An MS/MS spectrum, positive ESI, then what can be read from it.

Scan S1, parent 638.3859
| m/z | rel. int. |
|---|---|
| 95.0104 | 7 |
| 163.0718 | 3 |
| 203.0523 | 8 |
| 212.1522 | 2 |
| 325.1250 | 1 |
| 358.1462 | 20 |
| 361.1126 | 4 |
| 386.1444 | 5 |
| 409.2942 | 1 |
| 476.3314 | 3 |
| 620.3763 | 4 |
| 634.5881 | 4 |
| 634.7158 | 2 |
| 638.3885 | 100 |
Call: C32H57NNaO10+; most likely C32H57NO10 as [M+Na]+. No structure assigned. Another ion of the same compound would help confirm this. Estimated probability 0.84. Eluted at 11.2 min.
Peak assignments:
- 638.3885 = C32H57NNaO10+ (precursor)
- 620.3763 = C32H55NNaO9+ (H2O lost)
- 476.3314 = C26H47NNaO5+
- 409.2942 = C24H41O5+
- 386.1444 = C17H24NO9+
- 361.1126 = C15H21O10+
- 358.1462 = C14H25NNaO8+
- 325.1250 = C14H22NaO7+
- 203.0523 = C6H12NaO6+
- 163.0718 = C8H12NaO2+
- 95.0104 = C3H4NaO2+

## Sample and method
Sample origin: Aspergillus section Flavi
Mass spectrometer: Agilent Quadrupole Time-of-Flight LC/MS
Time: 7 days
Material: agar culture plugs
Extract: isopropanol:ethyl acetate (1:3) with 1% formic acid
Medium: Czapek yeast agar (CYA)
Title: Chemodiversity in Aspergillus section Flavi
